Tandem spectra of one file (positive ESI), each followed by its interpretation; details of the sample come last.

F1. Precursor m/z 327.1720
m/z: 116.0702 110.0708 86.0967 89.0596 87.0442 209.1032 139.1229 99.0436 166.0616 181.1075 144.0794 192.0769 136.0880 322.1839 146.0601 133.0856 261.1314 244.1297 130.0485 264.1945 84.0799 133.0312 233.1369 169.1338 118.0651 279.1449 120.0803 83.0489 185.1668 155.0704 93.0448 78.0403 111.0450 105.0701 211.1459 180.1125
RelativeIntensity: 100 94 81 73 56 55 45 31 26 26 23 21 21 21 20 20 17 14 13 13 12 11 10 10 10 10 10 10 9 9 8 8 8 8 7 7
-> By mass alone: 118.0651 C8H8N+, 116.0702 C5H10NO2+, 105.0701 C8H9+, 89.0596 C4H9O2+, 87.0442 C4H7O2+, 86.0967 C5H12N+, 84.0799 C5H10N+. Often a marker: 89.0596 (polyethylene glycol unit), 86.0967 (leucine or isoleucine immonium); isomers are possible. Retention 453 s.

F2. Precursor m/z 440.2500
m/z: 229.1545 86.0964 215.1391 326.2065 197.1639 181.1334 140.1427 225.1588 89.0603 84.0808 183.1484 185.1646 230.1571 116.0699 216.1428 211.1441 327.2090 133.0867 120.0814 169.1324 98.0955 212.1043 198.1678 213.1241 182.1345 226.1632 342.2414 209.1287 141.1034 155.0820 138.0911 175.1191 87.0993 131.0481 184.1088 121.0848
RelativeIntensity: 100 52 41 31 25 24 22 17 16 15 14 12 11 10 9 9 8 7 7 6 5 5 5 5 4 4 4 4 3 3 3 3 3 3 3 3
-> By mass alone: 140.1427 C9H18N+, 120.0814 C8H10N+, 116.0699 C5H10NO2+, 98.0955 C6H12N+, 89.0603 C4H9O2+, 86.0964 C5H12N+, 84.0808 C5H10N+. Often a marker: 89.0603 (polyethylene glycol unit), 86.0964 (leucine or isoleucine immonium), 84.0808 (lysine or pipecolate immonium); isomers are possible. Retention 458 s.

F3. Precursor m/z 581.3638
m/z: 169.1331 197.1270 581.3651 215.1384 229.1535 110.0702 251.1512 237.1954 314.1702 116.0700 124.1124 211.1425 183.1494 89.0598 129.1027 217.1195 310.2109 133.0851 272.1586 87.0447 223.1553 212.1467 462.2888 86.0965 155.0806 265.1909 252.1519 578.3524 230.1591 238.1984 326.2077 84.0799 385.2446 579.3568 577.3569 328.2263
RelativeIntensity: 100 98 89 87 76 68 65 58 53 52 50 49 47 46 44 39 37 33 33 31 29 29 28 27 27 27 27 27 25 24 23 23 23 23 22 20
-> Likely formula C28H48N6O7 ([M+H]+, ion C28H49N6O7+). A better scan would help confirm this. Estimated probability 0.93. Retention 454 s.
Ranked candidates for C28H48N6O7 [M+H]+: CC(C)CC(NC(=O)C(NC(=O)C1CCCN1)C(C)C)C(=O)NCC(=O)N1CCCC1C(=O)NC(C(=O)O)C(C)C, p=0.18; none of these, p=0.82
Annotated peaks: 84.0799: C5H10N+; 86.0965: C5H12N+; 87.0447: C4H7O2+; 110.0702: C5H8N3+; 116.0700: C5H10NO2+; 124.1124: C8H14N+; 129.1027: C6H13N2O+; 155.0806: C7H11N2O2+; 169.1331: C9H17N2O+; 183.1494: C10H19N2O+; 215.1384: C10H19N2O3+; 229.1535: C11H21N2O3+; 237.1954: C14H25N2O+; 265.1909: C15H25N2O2+; 314.1702: C14H24N3O5+; 326.2077: C16H28N3O4+; 328.2263: C21H30NO2+; 581.3651: precursor

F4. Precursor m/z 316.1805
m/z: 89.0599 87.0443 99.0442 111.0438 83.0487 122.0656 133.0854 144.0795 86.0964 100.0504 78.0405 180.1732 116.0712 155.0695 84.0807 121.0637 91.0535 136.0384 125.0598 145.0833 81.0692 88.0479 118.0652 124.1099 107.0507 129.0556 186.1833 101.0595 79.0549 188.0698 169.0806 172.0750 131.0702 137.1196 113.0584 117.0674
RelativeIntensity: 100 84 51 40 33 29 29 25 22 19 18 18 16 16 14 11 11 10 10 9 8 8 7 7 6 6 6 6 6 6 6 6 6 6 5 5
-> By mass alone: 118.0652 C8H8N+, 116.0712 C5H10NO2+, 89.0599 C4H9O2+, 87.0443 C4H7O2+, 86.0964 C5H12N+, 84.0807 C5H10N+, 79.0549 C6H7+. Often a marker: 89.0599 (polyethylene glycol unit), 86.0964 (leucine or isoleucine immonium); isomers are possible. Retention 452 s.

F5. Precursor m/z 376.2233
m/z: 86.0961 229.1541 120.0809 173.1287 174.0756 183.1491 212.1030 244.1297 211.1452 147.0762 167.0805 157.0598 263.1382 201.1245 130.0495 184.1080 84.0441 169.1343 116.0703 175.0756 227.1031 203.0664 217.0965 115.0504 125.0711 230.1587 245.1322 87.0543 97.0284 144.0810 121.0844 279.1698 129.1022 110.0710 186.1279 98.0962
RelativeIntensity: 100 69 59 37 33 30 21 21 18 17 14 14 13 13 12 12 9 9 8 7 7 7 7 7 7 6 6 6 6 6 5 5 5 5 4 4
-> Tentative composition C20H30N3O4+. The call may need more than this one scan. Estimated probability 0.59. Retention 459 s.
Annotated peaks: 84.0441: C4H6NO+; 86.0961: C5H12N+; 87.0543: C3H7N2O+; 97.0284: C5H5O2+; 98.0962: C6H12N+; 110.0710: C5H8N3+; 115.0504: C4H7N2O2+; 116.0703: C5H10NO2+; 120.0809: C8H10N+; 125.0711: C6H9N2O+; 129.1022: C6H13N2O+; 130.0495: C5H8NO3+; 147.0762: C5H11N2O3+; 157.0598: C6H9N2O3+; 167.0805: C8H11N2O2+; 169.1343: C9H17N2O+; 173.1287: C8H17N2O2+; 174.0756: C7H12NO4+; 175.0756: C11H11O2+; 183.1491: C10H19N2O+; 184.1080: C8H14N3O2+; 186.1279: C13H16N+; 201.1245: C9H17N2O3+; 211.1452: C11H19N2O2+; 212.1030: C9H14N3O3+; 217.0965: C12H13N2O2+; 227.1031: C10H15N2O4+; 229.1541: C11H21N2O3+; 244.1297: C10H18N3O4+; 263.1382: C14H19N2O3+; 279.1698: C15H23N2O3+ loss of C5H7NO

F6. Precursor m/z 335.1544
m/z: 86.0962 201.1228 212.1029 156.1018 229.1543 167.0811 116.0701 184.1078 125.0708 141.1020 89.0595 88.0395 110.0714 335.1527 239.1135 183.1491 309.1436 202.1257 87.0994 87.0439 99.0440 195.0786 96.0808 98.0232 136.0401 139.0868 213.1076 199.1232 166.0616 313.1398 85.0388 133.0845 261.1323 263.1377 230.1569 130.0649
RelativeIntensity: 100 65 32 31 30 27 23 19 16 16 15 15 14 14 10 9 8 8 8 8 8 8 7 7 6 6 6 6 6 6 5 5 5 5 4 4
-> By mass alone: 116.0701 C5H10NO2+, 96.0808 C6H10N+, 89.0595 C4H9O2+, 88.0395 C3H6NO2+, 87.0439 C4H7O2+, 86.0962 C5H12N+, 85.0388 C3H5N2O+. Often a marker: 89.0595 (polyethylene glycol unit), 86.0962 (leucine or isoleucine immonium); isomers are possible. Formula candidates: C12H23N4O7+ (score 0.10, explains 90%). Retention 454 s.

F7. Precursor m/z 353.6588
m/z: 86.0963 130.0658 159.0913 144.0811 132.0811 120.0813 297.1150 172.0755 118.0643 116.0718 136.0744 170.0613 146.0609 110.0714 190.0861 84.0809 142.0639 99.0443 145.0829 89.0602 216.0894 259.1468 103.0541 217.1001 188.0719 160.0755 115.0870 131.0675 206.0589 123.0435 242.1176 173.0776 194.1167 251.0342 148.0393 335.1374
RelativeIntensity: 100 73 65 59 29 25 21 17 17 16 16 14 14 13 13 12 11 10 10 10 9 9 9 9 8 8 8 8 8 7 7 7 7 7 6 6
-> By mass alone: 132.0811 C9H10N+, 130.0658 C9H8N+, 120.0813 C8H10N+, 116.0718 C5H10NO2+, 115.0870 C5H11N2O+, 89.0602 C4H9O2+, 86.0963 C5H12N+, 84.0809 C5H10N+. Often a marker: 130.0658 (indole methylene), 120.0813 (phenylalanine immonium), 86.0963 (leucine or isoleucine immonium); isomers are possible. Retention 460 s.

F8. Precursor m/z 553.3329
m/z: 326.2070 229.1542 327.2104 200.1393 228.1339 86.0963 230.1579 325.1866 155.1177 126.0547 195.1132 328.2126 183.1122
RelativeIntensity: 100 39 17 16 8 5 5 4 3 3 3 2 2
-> [M+H]+ of C26H44N6O7; a weak lead is CCC(C)C(NC(=O)C(N)CC(N)=O)C(=O)N1CCCC1C(=O)N1CCCC1C(=O)NC(CC(C)C)C(=O)O or something close to it. Class: Polypeptides. Estimated probability 0.52. Retention 461 s.
Ranked candidates for C26H44N6O7 [M+H]+: CCC(C)C(NC(=O)C(N)CC(N)=O)C(=O)N1CCCC1C(=O)N1CCCC1C(=O)NC(CC(C)C)C(=O)O, p=0.30; CCC(C)C(NC(=O)C1CCCN1C(=O)C1CCCN1C(=O)C(NC(=O)C(N)CC(N)=O)C(C)CC)C(=O)O (in silico), p=0.10; none of these, p=0.60
Annotated peaks: 86.0963: C5H12N+; 200.1393: C9H18N3O2+; 228.1339: C10H18N3O3+; 229.1542: C11H21N2O3+; 326.2070: C16H28N3O4+

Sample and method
Species: Xenorhabdus eapokensis
Instrument: impact
Study design: Crude butanol extract of Xenorhabdus eapokensis grown with Amberlite XAD-16 resin, screened by LC-MS/MS for tilivalline and analogs. The single run is analysed in a GNPS molecular network.
Run details: extract: n-butanol extract of XAD-16 resin; method: UPLC-ESI-qTOF Impact II, positive mode; material: bacterial culture extract
Data set: Xenorhabdus eapokensis
